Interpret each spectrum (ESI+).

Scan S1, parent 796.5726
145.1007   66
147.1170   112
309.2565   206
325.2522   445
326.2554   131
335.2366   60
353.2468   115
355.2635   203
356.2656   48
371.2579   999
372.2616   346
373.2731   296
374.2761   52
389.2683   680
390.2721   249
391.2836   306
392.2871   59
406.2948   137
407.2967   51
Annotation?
Ion formula probably C48H78NO8+. Estimated probability 0.61. Elutes at 4.8 min.
Possible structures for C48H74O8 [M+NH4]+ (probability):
- CC(CCC(=O)O)C1CCC2C3CCC4CC(OC(=O)CCC(C)C5CCC6C7C(O)CC8CC(O)CCC8(C)C7CC(=O)C56C)CCC4(C)C3CC(=O)C12C (in silico) (13%)
- not listed (87%)
Peak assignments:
- 406.2948: C24H40NO4+
- 391.2836: C24H39O4+
- 389.2683: C24H37O4+
- 373.2731: C24H37O3+
- 371.2579: C24H35O3+
- 355.2635: C24H35O2+
- 353.2468: C24H33O2+
- 335.2366: C24H31O+
- 325.2522: C23H33O+
- 309.2565: C23H33+
- 147.1170: C11H15+
- 145.1007: C11H13+

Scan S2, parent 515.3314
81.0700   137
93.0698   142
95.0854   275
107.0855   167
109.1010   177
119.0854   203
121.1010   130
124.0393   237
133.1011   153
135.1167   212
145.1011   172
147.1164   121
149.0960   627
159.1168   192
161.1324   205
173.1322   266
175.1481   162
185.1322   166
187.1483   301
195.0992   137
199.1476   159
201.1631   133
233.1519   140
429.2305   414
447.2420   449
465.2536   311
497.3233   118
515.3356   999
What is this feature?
Ion formula probably C31H47O6+. This scan alone may not settle the call. Estimated probability 0.85. Elutes at 4.8 min.
Peak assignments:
- 515.3356: C31H47O6+ (precursor)
- 497.3233: C31H45O5+ loss of H2O
- 233.1519: C15H21O2+
- 201.1631: C15H21+
- 199.1476: C15H19+
- 187.1483: C14H19+
- 185.1322: C14H17+
- 175.1481: C13H19+
- 173.1322: C13H17+
- 161.1324: C12H17+
- 159.1168: C12H15+
- 149.0960: C10H13O+
- 147.1164: C11H15+
- 145.1011: C11H13+
- 135.1167: C10H15+
- 133.1011: C10H13+
- 121.1010: C9H13+
- 119.0854: C9H11+
- 109.1010: C8H13+
- 107.0855: C8H11+
- 95.0854: C7H11+
- 93.0698: C7H9+
- 81.0700: C6H9+

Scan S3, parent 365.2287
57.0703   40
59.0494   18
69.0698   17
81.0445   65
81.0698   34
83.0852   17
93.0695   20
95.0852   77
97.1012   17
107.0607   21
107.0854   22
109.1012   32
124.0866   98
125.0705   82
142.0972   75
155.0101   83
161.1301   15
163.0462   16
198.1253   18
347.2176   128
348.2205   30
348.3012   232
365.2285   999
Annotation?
Ion formula probably C19H34NaO5+. Another ion of the same compound would help confirm this. Estimated probability 0.51. Elutes at 4.8 min.
Peak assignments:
- 365.2285: C19H34NaO5+ (precursor)
- 347.2176: C19H32NaO4+ loss of H2O
- 109.1012: C8H13+
- 107.0854: C8H11+
- 97.1012: C7H13+
- 95.0852: C7H11+
- 93.0695: C7H9+
- 83.0852: C6H11+
- 81.0698: C6H9+
- 69.0698: C5H9+
- 59.0494: C3H7O+
- 57.0703: C4H9+

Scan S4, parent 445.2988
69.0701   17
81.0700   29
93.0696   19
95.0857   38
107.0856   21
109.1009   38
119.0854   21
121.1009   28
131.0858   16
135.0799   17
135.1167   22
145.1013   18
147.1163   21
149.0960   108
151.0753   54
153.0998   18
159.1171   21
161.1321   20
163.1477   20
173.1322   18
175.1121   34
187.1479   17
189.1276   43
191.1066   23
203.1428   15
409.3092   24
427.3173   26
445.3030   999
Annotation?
Fragments with one fitting formula: 173.1322 C13H17+, 163.1477 C12H19+, 161.1321 C12H17+, 159.1171 C12H15+, 147.1163 C11H15+, 145.1013 C11H13+, 135.1167 C10H15+, 131.0858 C10H11+, 121.1009 C9H13+, 119.0854 C9H11+, 109.1009 C8H13+, 107.0856 C8H11+, 95.0857 C7H11+, 93.0696 C7H9+, 81.0700 C6H9+, 69.0701 C5H9+. Elutes at 4.9 min.

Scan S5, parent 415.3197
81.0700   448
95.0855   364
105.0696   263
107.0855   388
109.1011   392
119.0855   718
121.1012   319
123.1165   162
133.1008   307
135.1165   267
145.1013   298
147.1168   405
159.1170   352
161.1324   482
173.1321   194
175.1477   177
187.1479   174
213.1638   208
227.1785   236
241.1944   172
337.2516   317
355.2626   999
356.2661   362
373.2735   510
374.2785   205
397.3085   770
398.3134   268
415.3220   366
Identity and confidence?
Losses from the precursor: H2O to 397.3085, C3H6 to 373.2735. Fragments with one fitting formula: 173.1321 C13H17+, 161.1324 C12H17+, 159.1170 C12H15+, 147.1168 C11H15+, 145.1013 C11H13+, 135.1165 C10H15+, 133.1008 C10H13+, 123.1165 C9H15+, 121.1012 C9H13+, 119.0855 C9H11+, 109.1011 C8H13+, 107.0855 C8H11+, 105.0696 C8H9+, 95.0855 C7H11+, 81.0700 C6H9+. Elutes at 4.9 min.

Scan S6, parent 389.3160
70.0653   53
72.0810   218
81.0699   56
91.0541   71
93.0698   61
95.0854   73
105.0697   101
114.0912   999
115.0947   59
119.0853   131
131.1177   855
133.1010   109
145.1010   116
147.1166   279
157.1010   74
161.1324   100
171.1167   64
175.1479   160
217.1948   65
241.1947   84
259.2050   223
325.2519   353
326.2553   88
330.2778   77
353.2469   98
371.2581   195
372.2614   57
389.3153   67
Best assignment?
Fragments with one fitting formula: 171.1167 C13H15+, 161.1324 C12H17+, 157.1010 C12H13+, 147.1166 C11H15+, 145.1010 C11H13+, 133.1010 C10H13+, 119.0853 C9H11+, 105.0697 C8H9+, 95.0854 C7H11+, 93.0698 C7H9+, 91.0541 C7H7+, 81.0699 C6H9+, 72.0810 C4H10N+, 70.0653 C4H8N+. Formula candidates: C24H41N2O2+ (score 0.34, explains 88%). Elutes at 4.9 min.

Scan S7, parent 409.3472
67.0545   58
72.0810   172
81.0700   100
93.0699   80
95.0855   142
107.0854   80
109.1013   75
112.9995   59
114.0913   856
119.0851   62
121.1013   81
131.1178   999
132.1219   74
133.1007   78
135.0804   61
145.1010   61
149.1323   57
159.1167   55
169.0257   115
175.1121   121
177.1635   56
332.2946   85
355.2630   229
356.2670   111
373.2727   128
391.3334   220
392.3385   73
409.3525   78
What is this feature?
Composition C29H45O+; not identified further. This scan alone may not settle the call. Much of the strong signal is not assigned to this ion. Elutes at 4.9 min.

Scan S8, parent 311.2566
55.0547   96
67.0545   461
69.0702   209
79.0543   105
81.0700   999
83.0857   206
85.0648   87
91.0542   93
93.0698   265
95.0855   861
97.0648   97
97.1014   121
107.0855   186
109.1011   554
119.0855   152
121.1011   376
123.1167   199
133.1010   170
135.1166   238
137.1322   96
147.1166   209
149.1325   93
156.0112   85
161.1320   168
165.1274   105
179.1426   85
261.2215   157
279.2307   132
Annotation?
Composition C19H35O3+; not identified further. This scan alone may not settle the call. Estimated probability 0.96. Elutes at 4.9 min.
Peak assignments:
- 279.2307: C18H31O2+ loss of CH4O
- 261.2215: C18H29O+ loss of CH6O2
- 179.1426: C12H19O+
- 165.1274: C11H17O+
- 161.1320: C12H17+
- 149.1325: C11H17+
- 147.1166: C11H15+
- 137.1322: C10H17+
- 135.1166: C10H15+
- 133.1010: C10H13+
- 123.1167: C9H15+
- 121.1011: C9H13+
- 119.0855: C9H11+
- 109.1011: C8H13+
- 107.0855: C8H11+
- 97.1014: C7H13+
- 97.0648: C6H9O+
- 95.0855: C7H11+
- 93.0698: C7H9+
- 91.0542: C7H7+
- 85.0648: C5H9O+
- 83.0857: C6H11+
- 81.0700: C6H9+
- 79.0543: C6H7+
- 69.0702: C5H9+
- 67.0545: C5H7+
- 55.0547: C4H7+

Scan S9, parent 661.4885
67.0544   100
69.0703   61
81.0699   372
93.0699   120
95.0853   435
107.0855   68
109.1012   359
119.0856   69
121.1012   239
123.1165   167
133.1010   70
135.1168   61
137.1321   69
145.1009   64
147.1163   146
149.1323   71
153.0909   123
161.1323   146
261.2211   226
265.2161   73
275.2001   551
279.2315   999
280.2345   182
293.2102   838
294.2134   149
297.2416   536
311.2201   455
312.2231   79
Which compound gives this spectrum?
Formula candidates: C36H69O10+ (score 0.50, explains 90%). The first would be C36H68O10 as [M+H]+. If C36H69O10+: main product ions: 311.2201 C18H31O4+, 297.2416 C18H33O3+, 293.2102 C18H29O3+, 279.2315 C18H31O2+, 275.2001 C18H27O2+, 265.2161 C17H29O2+, 261.2211 C18H29O+, 161.1323 C12H17+, 153.0909 C9H13O2+, 149.1323 C11H17+, 147.1163 C11H15+, 145.1009 C11H13+, 137.1321 C10H17+, 135.1168 C10H15+, 133.1010 C10H13+, 123.1165 C9H15+, 121.1012 C9H13+, 119.0856 C9H11+, 109.1012 C8H13+, 107.0855 C8H11+, 95.0853 C7H11+, 93.0699 C7H9+, 81.0699 C6H9+, 69.0703 C5H9+, 67.0544 C5H7+. Elutes at 4.9 min.

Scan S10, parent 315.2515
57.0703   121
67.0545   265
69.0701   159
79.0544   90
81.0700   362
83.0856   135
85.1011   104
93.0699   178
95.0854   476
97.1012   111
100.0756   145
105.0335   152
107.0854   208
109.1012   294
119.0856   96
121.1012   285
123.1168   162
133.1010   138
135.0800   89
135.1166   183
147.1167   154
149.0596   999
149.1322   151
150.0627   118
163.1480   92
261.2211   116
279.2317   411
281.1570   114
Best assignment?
Composition C18H35O4+; not identified further. Estimated probability 1.00. Elutes at 4.9 min.
Peak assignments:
- 279.2317: C18H31O2+ loss of 2 H2O
- 261.2211: C18H29O+ loss of 3 H2O
- 163.1480: C12H19+
- 149.1322: C11H17+
- 147.1167: C11H15+
- 135.1166: C10H15+
- 135.0800: C9H11O+
- 133.1010: C10H13+
- 123.1168: C9H15+
- 121.1012: C9H13+
- 119.0856: C9H11+
- 109.1012: C8H13+
- 107.0854: C8H11+
- 105.0335: C7H5O+
- 97.1012: C7H13+
- 95.0854: C7H11+
- 93.0699: C7H9+
- 85.1011: C6H13+
- 83.0856: C6H11+
- 81.0700: C6H9+
- 79.0544: C6H7+
- 69.0701: C5H9+
- 67.0545: C5H7+
- 57.0703: C4H9+

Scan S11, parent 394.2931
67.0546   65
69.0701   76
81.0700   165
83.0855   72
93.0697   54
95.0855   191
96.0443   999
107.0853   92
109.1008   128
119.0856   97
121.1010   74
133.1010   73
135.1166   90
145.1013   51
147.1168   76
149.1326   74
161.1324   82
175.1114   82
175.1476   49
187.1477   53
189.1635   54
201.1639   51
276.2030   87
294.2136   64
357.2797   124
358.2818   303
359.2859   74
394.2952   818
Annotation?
Ion formula probably C23H40NO4+. Estimated probability 0.78. Elutes at 4.9 min.
Peak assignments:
- 394.2952: C23H40NO4+ (precursor)
- 201.1639: C15H21+
- 189.1635: C14H21+
- 187.1477: C14H19+
- 175.1476: C13H19+
- 175.1114: C12H15O+
- 161.1324: C12H17+
- 149.1326: C11H17+
- 147.1168: C11H15+
- 145.1013: C11H13+
- 135.1166: C10H15+
- 133.1010: C10H13+
- 121.1010: C9H13+
- 119.0856: C9H11+
- 109.1008: C8H13+
- 107.0853: C8H11+
- 96.0443: C5H6NO+
- 95.0855: C7H11+
- 93.0697: C7H9+
- 83.0855: C6H11+
- 81.0700: C6H9+
- 69.0701: C5H9+
- 67.0546: C5H7+

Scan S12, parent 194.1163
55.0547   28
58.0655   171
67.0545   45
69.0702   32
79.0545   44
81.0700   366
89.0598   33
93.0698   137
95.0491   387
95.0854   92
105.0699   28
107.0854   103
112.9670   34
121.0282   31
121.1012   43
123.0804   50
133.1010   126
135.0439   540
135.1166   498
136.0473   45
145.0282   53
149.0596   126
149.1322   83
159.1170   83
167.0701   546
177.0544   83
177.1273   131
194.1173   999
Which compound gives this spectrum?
Composition C11H16NO2+; not identified further. Estimated probability 0.94. Elutes at 4.9 min.
Peak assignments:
- 194.1173: C11H16NO2+ (precursor)
- 149.0596: C9H9O2+ loss of C2H7N
- 135.1166: C10H15+ loss of CHNO2
- 135.0439: C8H7O2+ loss of C3H9N
- 133.1010: C10H13+ loss of CH3NO2
- 123.0804: C8H11O+ loss of C3H5NO
- 121.1012: C9H13+ loss of C2H3NO2
- 121.0282: C7H5O2+ loss of C4H11N
- 107.0854: C8H11+ loss of C3H5NO2
- 105.0699: C8H9+ loss of C3H7NO2
- 95.0854: C7H11+ loss of C4H5NO2
- 95.0491: C6H7O+ loss of C5H9NO
- 93.0698: C7H9+
- 81.0700: C6H9+
- 79.0545: C6H7+
- 69.0702: C5H9+
- 67.0545: C5H7+
- 58.0655: C3H8N+
- 55.0547: C4H7+

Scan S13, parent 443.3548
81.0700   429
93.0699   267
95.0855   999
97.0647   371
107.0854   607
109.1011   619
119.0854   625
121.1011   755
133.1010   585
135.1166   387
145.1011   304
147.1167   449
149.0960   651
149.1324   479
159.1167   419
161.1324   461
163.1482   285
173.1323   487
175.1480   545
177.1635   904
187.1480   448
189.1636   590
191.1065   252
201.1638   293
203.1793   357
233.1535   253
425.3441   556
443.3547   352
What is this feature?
Composition C29H47O3+; not identified further. This scan alone may not settle the call. Estimated probability 0.93. Elutes at 4.9 min.
Peak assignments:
- 443.3547: C29H47O3+ (precursor)
- 425.3441: C29H45O2+ loss of H2O
- 233.1535: C15H21O2+
- 203.1793: C15H23+
- 201.1638: C15H21+
- 191.1065: C12H15O2+
- 189.1636: C14H21+
- 187.1480: C14H19+
- 177.1635: C13H21+
- 175.1480: C13H19+
- 173.1323: C13H17+
- 163.1482: C12H19+
- 161.1324: C12H17+
- 159.1167: C12H15+
- 149.1324: C11H17+
- 149.0960: C10H13O+
- 147.1167: C11H15+
- 145.1011: C11H13+
- 135.1166: C10H15+
- 133.1010: C10H13+
- 121.1011: C9H13+
- 119.0854: C9H11+
- 109.1011: C8H13+
- 107.0854: C8H11+
- 97.0647: C6H9O+
- 95.0855: C7H11+
- 93.0699: C7H9+
- 81.0700: C6H9+

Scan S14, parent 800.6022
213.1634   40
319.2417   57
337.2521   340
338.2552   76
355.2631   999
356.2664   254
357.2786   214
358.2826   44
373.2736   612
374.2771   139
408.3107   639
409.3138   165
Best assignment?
Ion formula probably C48H82NO8+. Another ion of the same compound would help confirm this. Estimated probability 0.76. Elutes at 5.0 min.
Peak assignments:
- 408.3107: C24H42NO4+
- 373.2736: C24H37O3+
- 357.2786: C24H37O2+
- 355.2631: C24H35O2+
- 337.2521: C24H33O+
- 319.2417: C24H31+
- 213.1634: C16H21+

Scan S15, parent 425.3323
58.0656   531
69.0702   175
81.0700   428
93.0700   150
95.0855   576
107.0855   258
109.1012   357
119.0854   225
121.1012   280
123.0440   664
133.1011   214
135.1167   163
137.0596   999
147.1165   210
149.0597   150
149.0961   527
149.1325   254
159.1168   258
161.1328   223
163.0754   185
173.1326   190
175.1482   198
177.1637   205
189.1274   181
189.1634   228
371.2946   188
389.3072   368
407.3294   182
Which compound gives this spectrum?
Fragments with one fitting formula: 173.1326 C13H17+, 161.1328 C12H17+, 159.1168 C12H15+, 149.1325 C11H17+, 147.1165 C11H15+, 135.1167 C10H15+, 133.1011 C10H13+, 121.1012 C9H13+, 119.0854 C9H11+, 109.1012 C8H13+, 107.0855 C8H11+, 95.0855 C7H11+, 93.0700 C7H9+, 81.0700 C6H9+, 69.0702 C5H9+, 58.0656 C3H8N+. Elutes at 5.0 min.

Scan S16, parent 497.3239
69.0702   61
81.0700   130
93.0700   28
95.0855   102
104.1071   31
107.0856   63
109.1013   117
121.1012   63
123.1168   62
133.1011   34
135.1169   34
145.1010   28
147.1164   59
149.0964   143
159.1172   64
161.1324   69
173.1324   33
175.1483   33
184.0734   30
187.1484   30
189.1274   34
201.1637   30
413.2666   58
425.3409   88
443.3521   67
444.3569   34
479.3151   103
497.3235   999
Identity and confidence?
Likely formula C29H46O5 ([M+Na]+, ion C29H46NaO5+). Estimated probability 0.74. Elutes at 5.0 min.
Peak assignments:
- 497.3235: C29H46NaO5+ (precursor)
- 479.3151: C29H44NaO4+ loss of H2O
- 201.1637: C15H21+
- 189.1274: C13H17O+
- 187.1484: C14H19+
- 184.0734: C9H12O4+•
- 175.1483: C13H19+
- 173.1324: C13H17+
- 161.1324: C12H17+
- 159.1172: C12H15+
- 149.0964: C10H13O+
- 147.1164: C11H15+
- 145.1010: C11H13+
- 135.1169: C10H15+
- 133.1011: C10H13+
- 123.1168: C9H15+
- 121.1012: C9H13+
- 109.1013: C8H13+
- 107.0856: C8H11+
- 95.0855: C7H11+
- 93.0700: C7H9+
- 81.0700: C6H9+
- 69.0702: C5H9+

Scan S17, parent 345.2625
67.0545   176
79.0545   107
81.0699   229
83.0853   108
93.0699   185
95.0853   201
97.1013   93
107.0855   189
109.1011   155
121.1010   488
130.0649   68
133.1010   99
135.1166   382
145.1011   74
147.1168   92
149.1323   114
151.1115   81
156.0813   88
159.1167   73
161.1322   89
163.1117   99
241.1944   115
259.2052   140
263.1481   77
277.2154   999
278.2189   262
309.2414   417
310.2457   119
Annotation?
A weak lead: FA 18:1;O3 methyl ester, C19H36O5, [M+H]+. Estimated probability 0.51. Elutes at 5.0 min.
Peak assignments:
- 309.2414: C19H33O3+ loss of 2 H2O
- 277.2154: C18H29O2+ loss of CH8O3
- 259.2052: C18H27O+ loss of CH10O4
- 241.1944: C18H25+
- 163.1117: C11H15O+
- 161.1322: C12H17+
- 159.1167: C12H15+
- 151.1115: C10H15O+
- 149.1323: C11H17+
- 147.1168: C11H15+
- 145.1011: C11H13+
- 135.1166: C10H15+
- 133.1010: C10H13+
- 121.1010: C9H13+
- 109.1011: C8H13+
- 107.0855: C8H11+
- 97.1013: C7H13+
- 95.0853: C7H11+
- 93.0699: C7H9+
- 83.0853: C6H11+
- 81.0699: C6H9+
- 79.0545: C6H7+
- 67.0545: C5H7+

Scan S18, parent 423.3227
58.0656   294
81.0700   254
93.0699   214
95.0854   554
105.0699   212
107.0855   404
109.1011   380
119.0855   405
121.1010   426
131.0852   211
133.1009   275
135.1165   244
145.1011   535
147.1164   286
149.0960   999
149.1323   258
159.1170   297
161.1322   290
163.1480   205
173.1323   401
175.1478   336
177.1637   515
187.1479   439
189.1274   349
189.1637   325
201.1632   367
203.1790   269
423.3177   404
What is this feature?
Ion formula probably C29H43O2+. Another ion of the same compound would help confirm this. Estimated probability 0.76. Elutes at 5.0 min.
Peak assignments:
- 203.1790: C15H23+
- 201.1632: C15H21+
- 189.1637: C14H21+
- 189.1274: C13H17O+
- 187.1479: C14H19+
- 177.1637: C13H21+
- 175.1478: C13H19+
- 173.1323: C13H17+
- 163.1480: C12H19+
- 161.1322: C12H17+
- 159.1170: C12H15+
- 149.1323: C11H17+
- 149.0960: C10H13O+
- 147.1164: C11H15+
- 145.1011: C11H13+
- 135.1165: C10H15+
- 133.1009: C10H13+
- 131.0852: C10H11+
- 121.1010: C9H13+
- 119.0855: C9H11+
- 109.1011: C8H13+
- 107.0855: C8H11+
- 105.0699: C8H9+
- 95.0854: C7H11+
- 93.0699: C7H9+
- 81.0700: C6H9+

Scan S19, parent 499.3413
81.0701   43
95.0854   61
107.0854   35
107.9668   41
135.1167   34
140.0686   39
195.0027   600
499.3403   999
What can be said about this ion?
Ion formula probably C31H47O5+. This scan alone may not settle the call. Elutes at 5.0 min.

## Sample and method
Sample origin: Mus musculus
Instrument: Q Exactive
This injection: strain: C57BL/6N; material: feces; method: C18 UHPLC, Q Exactive, positive mode
Data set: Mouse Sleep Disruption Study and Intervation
